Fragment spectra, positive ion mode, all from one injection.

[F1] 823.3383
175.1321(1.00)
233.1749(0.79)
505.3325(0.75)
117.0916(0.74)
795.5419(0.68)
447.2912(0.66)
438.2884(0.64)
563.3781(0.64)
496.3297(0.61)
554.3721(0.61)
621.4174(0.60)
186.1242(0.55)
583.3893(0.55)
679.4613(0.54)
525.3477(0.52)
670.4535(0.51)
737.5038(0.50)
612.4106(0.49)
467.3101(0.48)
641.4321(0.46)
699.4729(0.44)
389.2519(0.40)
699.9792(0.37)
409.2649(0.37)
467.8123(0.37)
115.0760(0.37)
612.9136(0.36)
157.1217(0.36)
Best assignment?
Small ions: 117.0916 C6H13O2+, 115.0760 C6H11O2+. It comes off at 12.0 min.

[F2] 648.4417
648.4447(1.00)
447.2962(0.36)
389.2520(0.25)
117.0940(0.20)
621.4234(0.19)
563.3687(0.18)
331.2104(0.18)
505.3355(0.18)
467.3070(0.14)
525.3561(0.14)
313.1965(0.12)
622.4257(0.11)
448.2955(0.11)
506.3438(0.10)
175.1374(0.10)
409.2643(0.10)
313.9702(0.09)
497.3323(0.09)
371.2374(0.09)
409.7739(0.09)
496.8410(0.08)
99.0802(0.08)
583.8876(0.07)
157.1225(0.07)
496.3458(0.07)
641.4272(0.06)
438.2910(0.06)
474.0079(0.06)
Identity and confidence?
Small ions: 157.1225 C9H17O2+, 99.0802 C6H11O+. It comes off at 10.1 min.

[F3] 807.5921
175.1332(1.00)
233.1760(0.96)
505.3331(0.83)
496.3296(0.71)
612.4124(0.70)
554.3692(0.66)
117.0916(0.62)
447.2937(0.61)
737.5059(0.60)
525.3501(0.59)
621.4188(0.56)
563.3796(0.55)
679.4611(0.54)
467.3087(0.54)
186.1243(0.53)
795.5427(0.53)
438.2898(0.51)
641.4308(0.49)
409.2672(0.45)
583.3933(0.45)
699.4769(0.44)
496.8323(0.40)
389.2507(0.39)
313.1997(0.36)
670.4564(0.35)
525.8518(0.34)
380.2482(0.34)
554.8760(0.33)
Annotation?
Small ions: 117.0916 C6H13O2+. It comes off at 10.1 min.

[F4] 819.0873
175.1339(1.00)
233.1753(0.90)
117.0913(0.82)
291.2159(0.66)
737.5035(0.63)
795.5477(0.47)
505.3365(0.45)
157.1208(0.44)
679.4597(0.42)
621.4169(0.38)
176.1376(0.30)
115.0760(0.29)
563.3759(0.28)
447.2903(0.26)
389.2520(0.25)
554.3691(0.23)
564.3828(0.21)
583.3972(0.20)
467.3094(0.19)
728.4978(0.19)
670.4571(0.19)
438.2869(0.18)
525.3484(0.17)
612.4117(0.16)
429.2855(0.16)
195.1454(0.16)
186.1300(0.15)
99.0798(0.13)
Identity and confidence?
Small ions: 117.0913 C6H13O2+, 115.0760 C6H11O2+. It comes off at 11.4 min.

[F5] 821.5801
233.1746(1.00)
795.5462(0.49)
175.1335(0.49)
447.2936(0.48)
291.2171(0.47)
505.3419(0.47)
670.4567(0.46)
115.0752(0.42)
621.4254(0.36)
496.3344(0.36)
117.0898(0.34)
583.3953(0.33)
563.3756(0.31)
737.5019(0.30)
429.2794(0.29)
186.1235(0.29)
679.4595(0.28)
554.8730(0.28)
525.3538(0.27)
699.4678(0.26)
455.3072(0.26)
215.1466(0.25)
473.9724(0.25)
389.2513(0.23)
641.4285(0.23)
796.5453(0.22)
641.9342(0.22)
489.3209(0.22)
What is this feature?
Ion formula probably C46H82N2O8P+. Another ion of the same compound would help confirm this. Confidence 0.58. It comes off at 10.6 min.
Annotated peaks: 115.0752: C6H11O2+; 175.1335: C9H19O3+; 233.1746: C12H25O4+; 291.2171: C15H31O5+; 429.2794: C30H37O2+; 505.3419: C25H50N2O6P+; 563.3756: C32H54NO5P+•; 621.4254: C31H62N2O8P+; 641.4285: C34H62N2O7P+; 679.4595: C38H66NO7P+•; 737.5019: C44H70N2O5P+

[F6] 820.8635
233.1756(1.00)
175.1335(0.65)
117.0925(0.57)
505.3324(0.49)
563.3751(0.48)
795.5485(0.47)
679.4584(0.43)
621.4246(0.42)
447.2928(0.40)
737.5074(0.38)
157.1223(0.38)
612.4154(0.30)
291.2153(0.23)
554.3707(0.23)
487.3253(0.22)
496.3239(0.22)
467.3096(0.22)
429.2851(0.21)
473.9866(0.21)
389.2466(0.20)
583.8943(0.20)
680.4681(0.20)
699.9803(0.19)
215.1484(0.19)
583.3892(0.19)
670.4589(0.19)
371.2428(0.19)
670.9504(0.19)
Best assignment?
Small ions: 157.1223 C9H17O2+. It comes off at 11.2 min.

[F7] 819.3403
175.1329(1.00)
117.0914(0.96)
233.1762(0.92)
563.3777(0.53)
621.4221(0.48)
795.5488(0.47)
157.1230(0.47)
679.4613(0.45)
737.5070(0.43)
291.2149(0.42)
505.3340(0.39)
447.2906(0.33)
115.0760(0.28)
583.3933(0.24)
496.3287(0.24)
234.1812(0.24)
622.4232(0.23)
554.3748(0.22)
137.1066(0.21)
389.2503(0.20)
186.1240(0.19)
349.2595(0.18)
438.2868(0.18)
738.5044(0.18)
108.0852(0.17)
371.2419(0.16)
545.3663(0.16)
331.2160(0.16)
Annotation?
Small ions: 157.1230 C9H17O2+, 117.0914 C6H13O2+, 115.0760 C6H11O2+. It comes off at 11.4 min.

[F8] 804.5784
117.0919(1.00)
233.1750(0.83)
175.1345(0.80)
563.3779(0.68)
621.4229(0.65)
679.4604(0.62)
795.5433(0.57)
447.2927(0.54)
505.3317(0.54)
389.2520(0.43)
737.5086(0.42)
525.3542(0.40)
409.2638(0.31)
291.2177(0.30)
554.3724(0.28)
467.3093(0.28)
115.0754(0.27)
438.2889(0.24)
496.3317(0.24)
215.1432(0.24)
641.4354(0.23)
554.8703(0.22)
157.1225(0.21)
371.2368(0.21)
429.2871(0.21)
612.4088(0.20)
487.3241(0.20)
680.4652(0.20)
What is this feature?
Small ions: 157.1225 C9H17O2+, 115.0754 C6H11O2+. It comes off at 10.4 min.

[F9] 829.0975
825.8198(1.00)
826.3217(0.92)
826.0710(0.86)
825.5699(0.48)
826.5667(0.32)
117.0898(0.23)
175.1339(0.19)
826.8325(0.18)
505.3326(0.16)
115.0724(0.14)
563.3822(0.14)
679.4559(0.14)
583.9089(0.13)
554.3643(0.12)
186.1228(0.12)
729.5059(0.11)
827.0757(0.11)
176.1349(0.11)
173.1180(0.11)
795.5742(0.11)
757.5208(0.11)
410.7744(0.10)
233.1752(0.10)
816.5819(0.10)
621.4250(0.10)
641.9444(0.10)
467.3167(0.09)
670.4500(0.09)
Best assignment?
Small ions: 173.1180 C9H17O3+. It comes off at 11.5 min.

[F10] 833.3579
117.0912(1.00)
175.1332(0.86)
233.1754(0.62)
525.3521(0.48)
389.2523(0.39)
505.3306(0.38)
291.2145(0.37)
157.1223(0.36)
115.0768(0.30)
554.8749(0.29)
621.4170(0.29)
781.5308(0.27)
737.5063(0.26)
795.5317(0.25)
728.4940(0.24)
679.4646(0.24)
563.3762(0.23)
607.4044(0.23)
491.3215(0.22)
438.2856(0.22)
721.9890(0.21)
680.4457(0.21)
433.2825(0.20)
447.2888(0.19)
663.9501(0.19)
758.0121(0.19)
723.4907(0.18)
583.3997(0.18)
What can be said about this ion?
Small ions: 157.1223 C9H17O2+, 117.0912 C6H13O2+. It comes off at 11.5 min.

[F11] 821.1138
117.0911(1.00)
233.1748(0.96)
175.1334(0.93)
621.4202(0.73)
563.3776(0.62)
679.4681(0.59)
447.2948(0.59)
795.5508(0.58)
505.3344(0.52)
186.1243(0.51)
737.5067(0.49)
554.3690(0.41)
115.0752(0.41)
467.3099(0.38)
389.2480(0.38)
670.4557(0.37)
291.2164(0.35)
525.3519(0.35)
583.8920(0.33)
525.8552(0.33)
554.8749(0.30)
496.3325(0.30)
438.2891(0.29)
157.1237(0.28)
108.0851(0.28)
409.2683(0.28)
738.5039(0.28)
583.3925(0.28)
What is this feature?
Small ions: 117.0911 C6H13O2+, 115.0752 C6H11O2+. It comes off at 11.6 min.

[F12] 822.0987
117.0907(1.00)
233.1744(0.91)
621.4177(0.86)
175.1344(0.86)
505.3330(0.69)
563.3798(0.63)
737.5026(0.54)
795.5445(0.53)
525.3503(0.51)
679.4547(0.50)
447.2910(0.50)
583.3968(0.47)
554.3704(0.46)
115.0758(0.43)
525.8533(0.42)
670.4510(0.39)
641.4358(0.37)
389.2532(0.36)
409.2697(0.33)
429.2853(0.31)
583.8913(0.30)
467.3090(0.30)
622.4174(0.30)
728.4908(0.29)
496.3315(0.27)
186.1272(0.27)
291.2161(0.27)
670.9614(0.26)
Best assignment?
Small ions: 117.0907 C6H13O2+, 115.0758 C6H11O2+. It comes off at 10.9 min.

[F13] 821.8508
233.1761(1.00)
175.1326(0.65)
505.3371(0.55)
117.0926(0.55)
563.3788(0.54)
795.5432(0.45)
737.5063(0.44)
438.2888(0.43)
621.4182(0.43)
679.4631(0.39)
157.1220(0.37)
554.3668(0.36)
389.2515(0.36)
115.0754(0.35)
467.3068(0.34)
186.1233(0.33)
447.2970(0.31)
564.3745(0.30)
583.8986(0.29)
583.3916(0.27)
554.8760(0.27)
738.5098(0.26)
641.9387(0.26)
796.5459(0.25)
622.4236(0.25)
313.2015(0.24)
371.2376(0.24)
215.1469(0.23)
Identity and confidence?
Small ions: 157.1220 C9H17O2+, 115.0754 C6H11O2+. It comes off at 11.1 min.

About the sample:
Organism: Mus musculus
MS platform: impact
Material: caecum tissue
Extract: methanol-water (1:1)
Health: healthy
Method: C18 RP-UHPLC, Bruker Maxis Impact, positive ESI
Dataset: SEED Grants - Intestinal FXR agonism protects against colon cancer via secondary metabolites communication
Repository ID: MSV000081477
